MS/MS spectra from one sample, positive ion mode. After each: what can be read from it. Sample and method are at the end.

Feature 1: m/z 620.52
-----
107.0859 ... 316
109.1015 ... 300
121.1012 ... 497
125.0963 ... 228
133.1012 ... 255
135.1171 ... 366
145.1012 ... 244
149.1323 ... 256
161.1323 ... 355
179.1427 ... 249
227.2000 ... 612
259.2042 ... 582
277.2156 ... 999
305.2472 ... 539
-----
Fragments with one fitting formula: 161.1323 C12H17+, 149.1323 C11H17+, 145.1012 C11H13+, 135.1171 C10H15+, 133.1012 C10H13+, 125.0963 C8H13O+, 109.1015 C8H13+, 107.0859 C8H11+. RT 8.6 min.

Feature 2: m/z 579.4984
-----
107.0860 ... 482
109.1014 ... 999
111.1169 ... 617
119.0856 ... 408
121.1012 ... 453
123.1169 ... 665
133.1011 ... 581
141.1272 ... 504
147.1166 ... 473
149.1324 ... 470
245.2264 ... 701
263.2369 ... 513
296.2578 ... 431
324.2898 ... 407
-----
Fragments with one fitting formula: 149.1324 C11H17+, 147.1166 C11H15+, 141.1272 C9H17O+, 133.1011 C10H13+, 123.1169 C9H15+, 119.0856 C9H11+, 111.1169 C8H15+, 109.1014 C8H13+, 107.0860 C8H11+. RT 8.3 min.

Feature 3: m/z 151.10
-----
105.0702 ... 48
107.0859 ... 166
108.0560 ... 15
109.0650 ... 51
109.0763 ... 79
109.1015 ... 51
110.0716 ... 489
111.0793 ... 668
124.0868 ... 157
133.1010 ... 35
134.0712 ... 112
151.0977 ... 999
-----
Fragments with one fitting formula: 109.1015 C8H13+, 109.0763 C6H9N2+, 109.0650 C7H9O+, 107.0859 C8H11+, 105.0702 C8H9+. RT 8.6 min.

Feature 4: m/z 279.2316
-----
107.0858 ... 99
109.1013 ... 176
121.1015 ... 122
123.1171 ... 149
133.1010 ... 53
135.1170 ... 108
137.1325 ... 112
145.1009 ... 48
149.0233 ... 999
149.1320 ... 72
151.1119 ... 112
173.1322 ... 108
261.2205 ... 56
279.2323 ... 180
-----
Fragments with one fitting formula: 151.1119 C10H15O+, 149.1320 C11H17+, 137.1325 C10H17+, 135.1170 C10H15+, 133.1010 C10H13+, 123.1171 C9H15+, 109.1013 C8H13+, 107.0858 C8H11+. RT 8.4 min.

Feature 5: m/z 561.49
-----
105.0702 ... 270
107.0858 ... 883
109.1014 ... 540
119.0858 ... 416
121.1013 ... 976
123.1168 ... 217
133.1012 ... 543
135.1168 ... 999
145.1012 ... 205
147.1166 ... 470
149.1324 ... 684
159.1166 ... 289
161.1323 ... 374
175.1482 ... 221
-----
Fragments with one fitting formula: 161.1323 C12H17+, 159.1166 C12H15+, 149.1324 C11H17+, 147.1166 C11H15+, 145.1012 C11H13+, 135.1168 C10H15+, 133.1012 C10H13+, 123.1168 C9H15+, 119.0858 C9H11+, 109.1014 C8H13+, 107.0858 C8H11+, 105.0702 C8H9+. RT 8.6 min.

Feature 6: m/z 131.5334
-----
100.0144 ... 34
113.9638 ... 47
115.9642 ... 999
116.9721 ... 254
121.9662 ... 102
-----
Reads as inorganic or metal-containing ion. RT 8.3 min.

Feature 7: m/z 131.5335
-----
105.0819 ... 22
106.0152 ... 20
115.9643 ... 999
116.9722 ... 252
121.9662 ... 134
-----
Reads as inorganic or metal-containing ion. RT 8.7 min.

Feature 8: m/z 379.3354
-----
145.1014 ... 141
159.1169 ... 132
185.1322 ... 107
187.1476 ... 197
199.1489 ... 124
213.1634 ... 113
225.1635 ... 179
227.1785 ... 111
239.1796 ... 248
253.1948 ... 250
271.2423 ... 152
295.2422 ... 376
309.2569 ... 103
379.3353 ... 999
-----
Fragments with one fitting formula: 159.1169 C12H15+, 145.1014 C11H13+. RT 8.4 min.

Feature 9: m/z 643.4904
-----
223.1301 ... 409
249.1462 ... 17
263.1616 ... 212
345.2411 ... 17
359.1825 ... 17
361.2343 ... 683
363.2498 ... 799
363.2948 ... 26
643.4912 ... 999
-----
No annotation. RT 8.4 min.

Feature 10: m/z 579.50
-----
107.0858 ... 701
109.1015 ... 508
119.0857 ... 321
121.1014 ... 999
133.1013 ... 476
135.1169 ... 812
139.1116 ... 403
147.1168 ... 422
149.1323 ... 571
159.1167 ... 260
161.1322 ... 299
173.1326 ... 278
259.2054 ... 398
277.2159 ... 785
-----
Fragments with one fitting formula: 173.1326 C13H17+, 161.1322 C12H17+, 159.1167 C12H15+, 149.1323 C11H17+, 147.1168 C11H15+, 139.1116 C9H15O+, 135.1169 C10H15+, 133.1013 C10H13+, 119.0857 C9H11+, 109.1015 C8H13+, 107.0858 C8H11+. RT 8.6 min.

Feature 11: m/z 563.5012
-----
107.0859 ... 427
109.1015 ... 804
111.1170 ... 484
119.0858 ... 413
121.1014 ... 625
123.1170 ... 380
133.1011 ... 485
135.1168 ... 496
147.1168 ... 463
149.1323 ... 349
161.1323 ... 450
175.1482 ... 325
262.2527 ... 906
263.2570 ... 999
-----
Fragments with one fitting formula: 161.1323 C12H17+, 149.1323 C11H17+, 147.1168 C11H15+, 135.1168 C10H15+, 133.1011 C10H13+, 123.1170 C9H15+, 119.0858 C9H11+, 111.1170 C8H15+, 109.1015 C8H13+, 107.0859 C8H11+. RT 8.5 min.

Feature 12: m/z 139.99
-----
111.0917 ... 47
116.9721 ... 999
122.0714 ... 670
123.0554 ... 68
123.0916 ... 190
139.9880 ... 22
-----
No annotation. RT 8.7 min.

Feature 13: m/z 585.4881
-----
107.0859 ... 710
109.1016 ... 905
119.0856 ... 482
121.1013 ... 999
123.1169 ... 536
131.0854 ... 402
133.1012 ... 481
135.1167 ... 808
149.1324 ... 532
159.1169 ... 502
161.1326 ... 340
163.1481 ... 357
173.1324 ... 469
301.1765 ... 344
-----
Fragments with one fitting formula: 173.1324 C13H17+, 163.1481 C12H19+, 161.1326 C12H17+, 159.1169 C12H15+, 149.1324 C11H17+, 135.1167 C10H15+, 133.1012 C10H13+, 131.0854 C10H11+, 123.1169 C9H15+, 119.0856 C9H11+, 109.1016 C8H13+, 107.0859 C8H11+. RT 8.4 min.

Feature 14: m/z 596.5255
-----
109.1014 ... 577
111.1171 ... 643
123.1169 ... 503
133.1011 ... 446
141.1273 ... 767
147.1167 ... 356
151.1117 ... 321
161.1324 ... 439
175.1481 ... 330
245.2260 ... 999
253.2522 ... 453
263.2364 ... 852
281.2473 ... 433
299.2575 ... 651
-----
Fragments with one fitting formula: 161.1324 C12H17+, 151.1117 C10H15O+, 147.1167 C11H15+, 141.1273 C9H17O+, 133.1011 C10H13+, 123.1169 C9H15+, 111.1171 C8H15+, 109.1014 C8H13+. RT 8.2 min.

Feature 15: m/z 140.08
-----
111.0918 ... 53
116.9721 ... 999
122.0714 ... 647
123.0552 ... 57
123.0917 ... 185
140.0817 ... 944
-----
Fragments with one fitting formula: 123.0552 C6H7N2O+, 122.0714 C6H8N3+. RT 8.6 min.

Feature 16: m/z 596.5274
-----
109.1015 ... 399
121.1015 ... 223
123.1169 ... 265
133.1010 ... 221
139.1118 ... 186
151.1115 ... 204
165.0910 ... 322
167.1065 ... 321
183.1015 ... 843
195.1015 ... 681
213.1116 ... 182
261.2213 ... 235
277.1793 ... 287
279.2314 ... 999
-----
Fragments with one fitting formula: 151.1115 C10H15O+, 139.1118 C9H15O+, 133.1010 C10H13+, 123.1169 C9H15+, 109.1015 C8H13+. RT 8.4 min.

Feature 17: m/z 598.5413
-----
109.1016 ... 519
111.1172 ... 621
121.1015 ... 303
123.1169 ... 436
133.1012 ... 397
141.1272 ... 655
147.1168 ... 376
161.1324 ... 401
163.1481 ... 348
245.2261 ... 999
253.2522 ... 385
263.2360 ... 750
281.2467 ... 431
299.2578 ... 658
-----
Fragments with one fitting formula: 163.1481 C12H19+, 161.1324 C12H17+, 147.1168 C11H15+, 141.1272 C9H17O+, 133.1012 C10H13+, 123.1169 C9H15+, 111.1172 C8H15+, 109.1016 C8H13+. RT 8.5 min.

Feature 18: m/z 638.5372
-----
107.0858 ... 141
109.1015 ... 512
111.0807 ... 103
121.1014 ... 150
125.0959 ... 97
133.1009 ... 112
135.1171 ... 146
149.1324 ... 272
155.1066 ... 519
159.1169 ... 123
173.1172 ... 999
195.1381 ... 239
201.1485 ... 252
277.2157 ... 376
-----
Fragments with one fitting formula: 173.1172 C9H17O3+, 159.1169 C12H15+, 155.1066 C9H15O2+, 149.1324 C11H17+, 135.1171 C10H15+, 133.1009 C10H13+, 125.0959 C8H13O+, 111.0807 C7H11O+, 109.1015 C8H13+, 107.0858 C8H11+. RT 8.4 min.

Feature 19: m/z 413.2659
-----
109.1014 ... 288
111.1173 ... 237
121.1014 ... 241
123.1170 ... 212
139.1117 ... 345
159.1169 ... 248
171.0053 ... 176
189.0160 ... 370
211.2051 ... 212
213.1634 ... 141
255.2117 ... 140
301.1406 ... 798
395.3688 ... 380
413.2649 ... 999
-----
Fragments with one fitting formula: 159.1169 C12H15+, 139.1117 C9H15O+, 123.1170 C9H15+, 111.1173 C8H15+, 109.1014 C8H13+. RT 8.2 min.

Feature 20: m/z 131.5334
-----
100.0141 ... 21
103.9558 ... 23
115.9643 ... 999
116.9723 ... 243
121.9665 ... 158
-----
Reads as inorganic or metal-containing ion. RT 8.6 min.

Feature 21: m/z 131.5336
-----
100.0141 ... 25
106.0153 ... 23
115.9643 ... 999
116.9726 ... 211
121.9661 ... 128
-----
Reads as inorganic or metal-containing ion. RT 8.4 min.

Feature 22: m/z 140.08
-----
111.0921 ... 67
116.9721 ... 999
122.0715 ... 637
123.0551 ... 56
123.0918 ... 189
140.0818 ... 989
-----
Fragments with one fitting formula: 123.0551 C6H7N2O+. RT 8.7 min.

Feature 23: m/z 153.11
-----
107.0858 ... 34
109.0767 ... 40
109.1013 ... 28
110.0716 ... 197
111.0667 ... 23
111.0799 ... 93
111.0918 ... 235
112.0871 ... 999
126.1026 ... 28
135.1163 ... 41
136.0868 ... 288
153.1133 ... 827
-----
No annotation. RT 8.6 min.

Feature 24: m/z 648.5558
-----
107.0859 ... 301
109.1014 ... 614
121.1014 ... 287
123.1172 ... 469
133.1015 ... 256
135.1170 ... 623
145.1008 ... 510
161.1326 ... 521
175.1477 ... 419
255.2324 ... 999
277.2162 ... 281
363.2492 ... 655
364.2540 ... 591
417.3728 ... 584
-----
Fragments with one fitting formula: 161.1326 C12H17+, 145.1008 C11H13+, 135.1170 C10H15+, 133.1015 C10H13+, 123.1172 C9H15+, 109.1014 C8H13+, 107.0859 C8H11+. RT 8.7 min.

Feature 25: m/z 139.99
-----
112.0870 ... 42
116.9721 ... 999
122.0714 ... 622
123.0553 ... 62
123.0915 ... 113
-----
Unknown. RT 8.6 min.

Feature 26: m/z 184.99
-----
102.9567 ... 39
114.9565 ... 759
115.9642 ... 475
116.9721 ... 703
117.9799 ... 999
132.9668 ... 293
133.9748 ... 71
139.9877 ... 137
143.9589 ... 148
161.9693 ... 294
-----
Reads as inorganic or metal-containing ion. RT 8.6 min.

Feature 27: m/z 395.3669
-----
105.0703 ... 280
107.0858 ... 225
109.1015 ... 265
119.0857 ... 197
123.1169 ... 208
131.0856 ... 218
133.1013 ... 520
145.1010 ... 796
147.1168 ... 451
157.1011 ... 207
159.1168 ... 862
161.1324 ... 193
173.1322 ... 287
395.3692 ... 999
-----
Fragments with one fitting formula: 173.1322 C13H17+, 161.1324 C12H17+, 159.1168 C12H15+, 157.1011 C12H13+, 147.1168 C11H15+, 145.1010 C11H13+, 133.1013 C10H13+, 131.0856 C10H11+, 123.1169 C9H15+, 119.0857 C9H11+, 109.1015 C8H13+, 107.0858 C8H11+, 105.0703 C8H9+. RT 8.4 min.

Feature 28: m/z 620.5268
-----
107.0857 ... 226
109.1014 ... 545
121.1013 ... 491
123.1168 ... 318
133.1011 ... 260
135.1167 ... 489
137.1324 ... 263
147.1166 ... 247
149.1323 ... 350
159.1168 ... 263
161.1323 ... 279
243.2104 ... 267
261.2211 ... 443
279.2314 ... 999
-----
Fragments with one fitting formula: 161.1323 C12H17+, 159.1168 C12H15+, 149.1323 C11H17+, 147.1166 C11H15+, 137.1324 C10H17+, 135.1167 C10H15+, 133.1011 C10H13+, 123.1168 C9H15+, 109.1014 C8H13+, 107.0857 C8H11+. RT 8.4 min.

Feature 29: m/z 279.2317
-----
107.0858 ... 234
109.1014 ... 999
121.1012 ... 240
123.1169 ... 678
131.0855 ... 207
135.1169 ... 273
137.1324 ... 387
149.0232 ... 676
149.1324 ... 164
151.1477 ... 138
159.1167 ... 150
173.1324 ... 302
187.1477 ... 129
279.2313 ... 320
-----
Fragments with one fitting formula: 151.1477 C11H19+, 149.1324 C11H17+, 137.1324 C10H17+, 135.1169 C10H15+, 123.1169 C9H15+, 109.1014 C8H13+, 107.0858 C8H11+. RT 8.5 min.

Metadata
The study covers: Homo sapiens, Felis catus
MS platform: qExactive
Study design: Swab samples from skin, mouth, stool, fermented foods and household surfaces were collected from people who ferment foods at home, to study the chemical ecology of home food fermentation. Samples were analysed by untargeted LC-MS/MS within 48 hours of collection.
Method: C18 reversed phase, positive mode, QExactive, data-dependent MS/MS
Extract: 70% methanol swab extract
Project: Fermentation Festival Samples GNPS
